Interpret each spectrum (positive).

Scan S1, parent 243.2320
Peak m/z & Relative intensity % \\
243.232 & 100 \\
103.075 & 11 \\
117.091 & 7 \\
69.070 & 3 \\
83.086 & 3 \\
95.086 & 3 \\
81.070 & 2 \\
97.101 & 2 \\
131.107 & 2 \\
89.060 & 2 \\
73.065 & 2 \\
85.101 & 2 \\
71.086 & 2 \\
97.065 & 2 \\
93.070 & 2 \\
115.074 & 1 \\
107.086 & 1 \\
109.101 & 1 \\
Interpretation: Likely Methyl tetradecanoate, CCCCCCCCCCCCCC(=O)OC or a close isomer (C15H30O2, [M+H]+). Likely class: Fatty Acyls. It comes off at 17.7 min.
Peak formulas, by exact mass: 243.232 C15H31O2+ (precursor) | 131.107 C7H15O2+ | 117.091 C6H13O2+ | 109.101 C8H13+ | 107.086 C8H11+ | 103.075 C5H11O2+ | 97.101 C7H13+ | 97.065 C6H9O+ | 95.086 C7H11+ | 93.070 C7H9+ | 85.101 C6H13+ | 83.086 C6H11+ | 81.070 C6H9+ | 73.065 C4H9O+ | 71.086 C5H11+ | 69.070 C5H9+
Possible structures for C15H30O2 [M+H]+ (probability): Methyl tetradecanoate, CCCCCCCCCCCCCC(=O)OC, p=72% | something else, p=28%

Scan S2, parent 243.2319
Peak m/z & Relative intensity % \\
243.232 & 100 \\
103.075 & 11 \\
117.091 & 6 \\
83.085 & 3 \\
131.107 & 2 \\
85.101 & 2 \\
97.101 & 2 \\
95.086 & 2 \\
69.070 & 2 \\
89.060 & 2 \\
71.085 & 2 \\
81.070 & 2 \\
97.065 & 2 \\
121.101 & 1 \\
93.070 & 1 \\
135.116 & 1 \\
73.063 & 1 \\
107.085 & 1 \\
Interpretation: Likely Methyl tetradecanoate, CCCCCCCCCCCCCC(=O)OC or a close isomer (C15H30O2, [M+H]+). Likely class: Fatty Acyls. It comes off at 17.7 min.
Peak formulas, by exact mass: 243.232 C15H31O2+ (precursor) | 131.107 C7H15O2+ | 121.101 C9H13+ | 117.091 C6H13O2+ | 107.085 C8H11+ | 103.075 C5H11O2+ | 97.101 C7H13+ | 97.065 C6H9O+ | 95.086 C7H11+ | 93.070 C7H9+ | 85.101 C6H13+ | 83.085 C6H11+ | 81.070 C6H9+ | 71.085 C5H11+ | 69.070 C5H9+
Possible structures for C15H30O2 [M+H]+ (probability): Methyl tetradecanoate, CCCCCCCCCCCCCC(=O)OC, p=72% | something else, p=28%

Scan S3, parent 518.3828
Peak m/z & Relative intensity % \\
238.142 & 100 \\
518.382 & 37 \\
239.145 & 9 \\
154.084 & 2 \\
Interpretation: C29H53NNaO5+; most likely C29H53NO5 as [M+Na]+. No structure assigned. This ion alone may not settle the call. It comes off at 17.8 min.
Peak formulas, by exact mass: 518.382 C29H53NNaO5+ (precursor) | 238.142 C11H21NNaO3+

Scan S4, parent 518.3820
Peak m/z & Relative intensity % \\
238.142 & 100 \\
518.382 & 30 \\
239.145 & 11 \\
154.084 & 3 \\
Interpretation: C29H53NNaO5+; most likely C29H53NO5 as [M+Na]+. No structure assigned. This ion alone may not settle the call. It comes off at 17.8 min.
Peak formulas, by exact mass: 518.382 C29H53NNaO5+ (precursor) | 238.142 C11H21NNaO3+

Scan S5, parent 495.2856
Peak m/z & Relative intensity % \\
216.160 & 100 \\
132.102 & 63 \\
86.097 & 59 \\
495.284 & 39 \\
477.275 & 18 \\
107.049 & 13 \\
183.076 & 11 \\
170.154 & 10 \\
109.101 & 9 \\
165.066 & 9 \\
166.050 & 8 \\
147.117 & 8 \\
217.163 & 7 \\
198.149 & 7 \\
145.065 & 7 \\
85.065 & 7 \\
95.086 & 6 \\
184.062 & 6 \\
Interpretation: Tentative composition C29H39N2O5+. This scan alone may not settle the call. It comes off at 17.8 min.
Peak formulas, by exact mass: 495.284 C29H39N2O5+ (precursor) | 477.275 C29H37N2O4+ loss of H2O | 216.160 C11H22NO3+ | 198.149 C11H20NO2+ | 183.076 C8H11N2O3+ | 170.154 C10H20NO+ | 166.050 C8H8NO3+ | 165.066 C8H9N2O2+ | 147.117 C11H15+ | 145.065 C10H9O+ | 132.102 C6H14NO2+ | 109.101 C8H13+ | 107.049 C7H7O+ | 95.086 C7H11+ | 86.097 C5H12N+ | 85.065 C5H9O+

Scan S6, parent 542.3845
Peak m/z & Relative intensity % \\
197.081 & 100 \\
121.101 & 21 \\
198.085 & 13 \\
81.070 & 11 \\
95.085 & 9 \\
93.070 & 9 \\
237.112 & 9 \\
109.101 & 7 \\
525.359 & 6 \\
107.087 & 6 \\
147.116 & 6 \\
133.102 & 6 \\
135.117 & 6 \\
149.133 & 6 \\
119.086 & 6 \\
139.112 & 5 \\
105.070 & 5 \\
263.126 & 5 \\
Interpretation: C33H52NO5+; most likely C33H48O5 as [M+NH4]+. No structure assigned. It comes off at 18.3 min.
Peak formulas, by exact mass: 525.359 C33H49O5+ loss of NH3 | 237.112 C13H17O4+ | 197.081 C10H13O4+ | 147.116 C11H15+ | 139.112 C9H15O+ | 135.117 C10H15+ | 133.102 C10H13+ | 121.101 C9H13+ | 119.086 C9H11+ | 109.101 C8H13+ | 105.070 C8H9+ | 95.085 C7H11+ | 93.070 C7H9+ | 81.070 C6H9+

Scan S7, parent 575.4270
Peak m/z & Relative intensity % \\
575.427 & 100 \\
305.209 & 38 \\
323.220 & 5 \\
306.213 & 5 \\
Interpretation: C33H60NaO6+; most likely C33H60O6 as [M+Na]+. No structure assigned. This ion alone may not settle the call. It comes off at 18.5 min.
Peak formulas, by exact mass: 575.427 C33H60NaO6+ (precursor) | 305.209 C17H30NaO3+

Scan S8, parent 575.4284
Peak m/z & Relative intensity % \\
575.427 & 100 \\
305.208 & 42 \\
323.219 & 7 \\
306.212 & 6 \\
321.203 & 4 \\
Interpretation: C33H60NaO6+; most likely C33H60O6 as [M+Na]+. No structure assigned. This ion alone may not settle the call. It comes off at 18.5 min.
Peak formulas, by exact mass: 575.427 C33H60NaO6+ (precursor) | 323.219 C17H32NaO4+ | 321.203 C17H30NaO4+ | 305.208 C17H30NaO3+

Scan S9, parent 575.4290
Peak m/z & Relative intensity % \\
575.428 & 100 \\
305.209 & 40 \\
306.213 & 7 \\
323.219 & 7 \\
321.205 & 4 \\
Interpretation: C33H60NaO6+; most likely C33H60O6 as [M+Na]+. No structure assigned. This ion alone may not settle the call. It comes off at 18.5 min.
Peak formulas, by exact mass: 575.428 C33H60NaO6+ (precursor) | 323.219 C17H32NaO4+ | 321.205 C19H29O4+ | 305.209 C17H30NaO3+

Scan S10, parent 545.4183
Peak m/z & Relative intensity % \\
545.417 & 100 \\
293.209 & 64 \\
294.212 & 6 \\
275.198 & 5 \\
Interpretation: Tentative composition C32H58NaO5+. It comes off at 18.6 min.
Peak formulas, by exact mass: 545.417 C32H58NaO5+ (precursor) | 275.198 C16H28NaO2+

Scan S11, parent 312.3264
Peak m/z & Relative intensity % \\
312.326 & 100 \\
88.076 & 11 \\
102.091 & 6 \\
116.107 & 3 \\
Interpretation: C20H42NO+; most likely C20H41NO as [M+H]+. No structure assigned. It comes off at 18.7 min.
Peak formulas, by exact mass: 312.326 C20H42NO+ (precursor) | 116.107 C6H14NO+ | 102.091 C5H12NO+ | 88.076 C4H10NO+
Possible structures for C20H41NO [M+H]+ (probability): 4-hexadecylmorpholine, CCCCCCCCCCCCCCCCN1CCOCC1, p=30% | N-octadecylacetamide, CCCCCCCCCCCCCCCCCCNC(C)=O, p=12% | Icosanamide, CCCCCCCCCCCCCCCCCCCC(N)=O, p=9% | N-hexadecylbutanamide, CCCCCCCCCCCCCCCCNC(=O)CCC, p=5% | amylamine-C15:0, CCCCCCCCCCCCCCC(=O)NCCCCC, p=3% | something else, p=41%

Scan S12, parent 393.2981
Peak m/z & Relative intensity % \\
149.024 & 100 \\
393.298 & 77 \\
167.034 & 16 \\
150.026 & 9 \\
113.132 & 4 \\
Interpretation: C22H42NaO4+; most likely C22H42O4 as [M+Na]+. No structure assigned. It comes off at 18.8 min.

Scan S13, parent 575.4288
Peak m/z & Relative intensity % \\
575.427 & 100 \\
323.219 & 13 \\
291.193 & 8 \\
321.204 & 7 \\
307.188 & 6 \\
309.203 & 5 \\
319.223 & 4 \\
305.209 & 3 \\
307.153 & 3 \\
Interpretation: Tentative formulas, best first: C33H60NaO6+ 0.08. It comes off at 18.8 min.

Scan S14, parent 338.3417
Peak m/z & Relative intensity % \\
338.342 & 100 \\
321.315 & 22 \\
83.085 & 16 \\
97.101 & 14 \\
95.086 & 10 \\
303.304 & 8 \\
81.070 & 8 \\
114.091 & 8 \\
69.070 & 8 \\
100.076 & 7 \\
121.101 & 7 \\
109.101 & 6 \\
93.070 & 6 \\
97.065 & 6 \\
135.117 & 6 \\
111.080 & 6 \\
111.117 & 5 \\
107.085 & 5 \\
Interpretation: C22H44NO+; most likely C22H43NO as [M+H]+. No structure assigned. Likely class: Fatty Acyls. It comes off at 18.8 min.
Peak formulas, by exact mass: 338.342 C22H44NO+ (precursor) | 321.315 C22H41O+ loss of NH3 | 303.304 C22H39+ loss of H2O + NH3 | 135.117 C10H15+ | 121.101 C9H13+ | 114.091 C6H12NO+ | 111.117 C8H15+ | 111.080 C7H11O+ | 109.101 C8H13+ | 107.085 C8H11+ | 100.076 C5H10NO+ | 97.101 C7H13+ | 97.065 C6H9O+ | 95.086 C7H11+ | 93.070 C7H9+ | 83.085 C6H11+ | 81.070 C6H9+ | 69.070 C5H9+

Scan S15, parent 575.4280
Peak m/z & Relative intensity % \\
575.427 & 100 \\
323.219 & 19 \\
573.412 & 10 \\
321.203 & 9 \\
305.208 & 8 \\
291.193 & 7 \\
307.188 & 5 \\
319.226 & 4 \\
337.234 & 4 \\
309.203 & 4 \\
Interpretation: Tentative formulas, best first: C33H60NaO6+ 0.23. It comes off at 18.8 min.

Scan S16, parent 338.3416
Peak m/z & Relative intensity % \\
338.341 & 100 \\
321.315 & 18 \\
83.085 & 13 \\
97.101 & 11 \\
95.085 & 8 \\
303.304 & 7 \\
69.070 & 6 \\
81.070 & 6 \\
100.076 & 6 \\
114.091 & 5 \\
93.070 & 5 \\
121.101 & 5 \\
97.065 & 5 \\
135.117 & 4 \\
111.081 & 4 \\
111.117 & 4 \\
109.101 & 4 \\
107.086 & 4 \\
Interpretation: C22H44NO+; most likely C22H43NO as [M+H]+. No structure assigned. Likely class: Fatty Acyls. It comes off at 18.8 min.
Peak formulas, by exact mass: 338.341 C22H44NO+ (precursor) | 321.315 C22H41O+ loss of NH3 | 303.304 C22H39+ loss of H2O + NH3 | 135.117 C10H15+ | 121.101 C9H13+ | 114.091 C6H12NO+ | 111.117 C8H15+ | 111.081 C7H11O+ | 109.101 C8H13+ | 107.086 C8H11+ | 100.076 C5H10NO+ | 97.101 C7H13+ | 97.065 C6H9O+ | 95.085 C7H11+ | 93.070 C7H9+ | 83.085 C6H11+ | 81.070 C6H9+ | 69.070 C5H9+

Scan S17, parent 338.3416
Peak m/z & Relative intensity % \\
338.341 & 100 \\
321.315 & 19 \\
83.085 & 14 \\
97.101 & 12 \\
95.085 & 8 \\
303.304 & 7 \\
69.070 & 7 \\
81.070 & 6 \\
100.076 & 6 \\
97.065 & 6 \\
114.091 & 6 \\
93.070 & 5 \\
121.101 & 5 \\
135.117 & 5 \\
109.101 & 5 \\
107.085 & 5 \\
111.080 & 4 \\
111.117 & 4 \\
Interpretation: C22H44NO+; most likely C22H43NO as [M+H]+. No structure assigned. Likely class: Fatty Acyls. It comes off at 18.9 min.
Peak formulas, by exact mass: 338.341 C22H44NO+ (precursor) | 321.315 C22H41O+ loss of NH3 | 303.304 C22H39+ loss of H2O + NH3 | 135.117 C10H15+ | 121.101 C9H13+ | 114.091 C6H12NO+ | 111.117 C8H15+ | 111.080 C7H11O+ | 109.101 C8H13+ | 107.085 C8H11+ | 100.076 C5H10NO+ | 97.101 C7H13+ | 97.065 C6H9O+ | 95.085 C7H11+ | 93.070 C7H9+ | 83.085 C6H11+ | 81.070 C6H9+ | 69.070 C5H9+

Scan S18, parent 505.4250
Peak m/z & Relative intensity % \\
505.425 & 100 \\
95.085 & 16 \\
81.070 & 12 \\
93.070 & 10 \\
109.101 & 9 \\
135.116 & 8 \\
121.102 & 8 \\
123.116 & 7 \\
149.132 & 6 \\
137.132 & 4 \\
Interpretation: Ion formula C32H57O4+; adduct and structure open. This scan alone may not settle the call. It comes off at 18.9 min.
Peak formulas, by exact mass: 505.425 C32H57O4+ (precursor) | 149.132 C11H17+ | 137.132 C10H17+ | 135.116 C10H15+ | 123.116 C9H15+ | 121.102 C9H13+ | 109.101 C8H13+ | 95.085 C7H11+ | 93.070 C7H9+ | 81.070 C6H9+

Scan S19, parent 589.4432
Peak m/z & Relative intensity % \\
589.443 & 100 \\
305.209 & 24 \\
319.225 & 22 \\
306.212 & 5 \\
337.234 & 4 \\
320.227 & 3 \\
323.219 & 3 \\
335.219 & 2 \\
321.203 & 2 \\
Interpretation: Tentative composition C34H62NaO6+. It comes off at 19.0 min.
Peak formulas, by exact mass: 589.443 C34H62NaO6+ (precursor) | 337.234 C18H34NaO4+ | 335.219 C18H32NaO4+ | 323.219 C17H32NaO4+ | 321.203 C17H30NaO4+ | 319.225 C18H32NaO3+ | 305.209 C17H30NaO3+

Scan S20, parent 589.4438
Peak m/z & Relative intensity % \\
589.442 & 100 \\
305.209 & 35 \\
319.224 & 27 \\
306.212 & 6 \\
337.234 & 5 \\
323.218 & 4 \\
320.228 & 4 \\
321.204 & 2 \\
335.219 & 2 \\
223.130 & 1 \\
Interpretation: Tentative composition C34H62NaO6+. It comes off at 19.0 min.
Peak formulas, by exact mass: 589.442 C34H62NaO6+ (precursor) | 337.234 C18H34NaO4+ | 335.219 C18H32NaO4+ | 323.218 C17H32NaO4+ | 321.204 C17H30NaO4+ | 319.224 C18H32NaO3+ | 305.209 C17H30NaO3+

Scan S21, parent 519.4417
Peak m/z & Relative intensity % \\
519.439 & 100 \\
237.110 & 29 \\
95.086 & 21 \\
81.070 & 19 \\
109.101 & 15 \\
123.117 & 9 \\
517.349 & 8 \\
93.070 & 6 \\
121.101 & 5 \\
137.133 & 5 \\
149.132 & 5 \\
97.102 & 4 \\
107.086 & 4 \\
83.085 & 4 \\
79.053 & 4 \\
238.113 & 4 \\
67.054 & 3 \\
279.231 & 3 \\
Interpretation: Tentative composition C33H59O4+. It comes off at 19.1 min.
Peak formulas, by exact mass: 519.439 C33H59O4+ (precursor) | 279.231 C18H31O2+ | 149.132 C11H17+ | 137.133 C10H17+ | 123.117 C9H15+ | 121.101 C9H13+ | 109.101 C8H13+ | 107.086 C8H11+ | 97.102 C7H13+ | 95.086 C7H11+ | 93.070 C7H9+ | 83.085 C6H11+ | 81.070 C6H9+ | 79.053 C6H7+ | 67.054 C5H7+

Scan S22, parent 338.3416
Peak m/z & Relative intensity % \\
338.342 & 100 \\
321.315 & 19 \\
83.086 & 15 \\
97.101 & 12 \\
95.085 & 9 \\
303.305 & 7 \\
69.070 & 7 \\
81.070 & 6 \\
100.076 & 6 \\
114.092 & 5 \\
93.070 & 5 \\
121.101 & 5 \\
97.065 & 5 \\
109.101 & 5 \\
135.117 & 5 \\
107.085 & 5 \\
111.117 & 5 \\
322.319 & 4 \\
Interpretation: C22H44NO+; most likely C22H43NO as [M+H]+. No structure assigned. Likely class: Fatty Acyls. It comes off at 19.1 min.
Peak formulas, by exact mass: 338.342 C22H44NO+ (precursor) | 321.315 C22H41O+ loss of NH3 | 303.305 C22H39+ loss of H2O + NH3 | 135.117 C10H15+ | 121.101 C9H13+ | 114.092 C6H12NO+ | 111.117 C8H15+ | 109.101 C8H13+ | 107.085 C8H11+ | 100.076 C5H10NO+ | 97.101 C7H13+ | 97.065 C6H9O+ | 95.085 C7H11+ | 93.070 C7H9+ | 83.086 C6H11+ | 81.070 C6H9+ | 69.070 C5H9+

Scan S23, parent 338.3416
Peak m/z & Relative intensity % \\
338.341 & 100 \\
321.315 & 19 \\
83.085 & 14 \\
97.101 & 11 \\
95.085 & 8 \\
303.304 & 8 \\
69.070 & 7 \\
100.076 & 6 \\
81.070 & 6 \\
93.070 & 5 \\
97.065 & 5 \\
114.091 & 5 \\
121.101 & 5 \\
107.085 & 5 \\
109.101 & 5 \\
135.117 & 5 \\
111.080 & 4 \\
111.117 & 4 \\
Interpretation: C22H44NO+; most likely C22H43NO as [M+H]+. No structure assigned. Likely class: Fatty Acyls. It comes off at 19.1 min.
Peak formulas, by exact mass: 338.341 C22H44NO+ (precursor) | 321.315 C22H41O+ loss of NH3 | 303.304 C22H39+ loss of H2O + NH3 | 135.117 C10H15+ | 121.101 C9H13+ | 114.091 C6H12NO+ | 111.117 C8H15+ | 111.080 C7H11O+ | 109.101 C8H13+ | 107.085 C8H11+ | 100.076 C5H10NO+ | 97.101 C7H13+ | 97.065 C6H9O+ | 95.085 C7H11+ | 93.070 C7H9+ | 83.085 C6H11+ | 81.070 C6H9+ | 69.070 C5H9+

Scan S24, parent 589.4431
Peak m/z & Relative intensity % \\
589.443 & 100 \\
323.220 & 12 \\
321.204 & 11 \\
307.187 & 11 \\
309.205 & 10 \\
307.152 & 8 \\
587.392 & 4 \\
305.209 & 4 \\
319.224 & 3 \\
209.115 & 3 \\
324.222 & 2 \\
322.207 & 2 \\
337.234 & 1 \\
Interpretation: Tentative composition C34H62NaO6+. It comes off at 19.2 min.
Peak formulas, by exact mass: 589.443 C34H62NaO6+ (precursor) | 337.234 C18H34NaO4+ | 323.220 C17H32NaO4+ | 321.204 C17H30NaO4+ | 319.224 C18H32NaO3+ | 309.205 C18H29O4+ | 307.187 C16H28NaO4+ | 307.152 C15H24NaO5+ | 305.209 C17H30NaO3+ | 209.115 C10H18NaO3+

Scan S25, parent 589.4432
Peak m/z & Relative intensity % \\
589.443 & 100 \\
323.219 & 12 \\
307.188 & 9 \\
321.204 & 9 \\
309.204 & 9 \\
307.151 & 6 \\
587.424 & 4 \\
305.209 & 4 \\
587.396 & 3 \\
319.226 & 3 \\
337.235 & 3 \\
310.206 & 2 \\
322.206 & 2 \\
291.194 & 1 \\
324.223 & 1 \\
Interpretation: Tentative composition C34H62NaO6+. It comes off at 19.3 min.
Peak formulas, by exact mass: 589.443 C34H62NaO6+ (precursor) | 337.235 C18H34NaO4+ | 323.219 C17H32NaO4+ | 321.204 C17H30NaO4+ | 319.226 C20H31O3+ | 309.204 C16H30NaO4+ | 307.188 C16H28NaO4+ | 307.151 C15H24NaO5+ | 291.194 C18H27O3+

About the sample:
Organism or sample type: Pseudoalteromonas
Acquired on: impact II
Study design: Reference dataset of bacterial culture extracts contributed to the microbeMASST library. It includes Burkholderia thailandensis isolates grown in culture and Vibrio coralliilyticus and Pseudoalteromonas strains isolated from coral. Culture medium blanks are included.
Extract: fresh (wet) material
Material: bacterial culture from coral isolate
Accession: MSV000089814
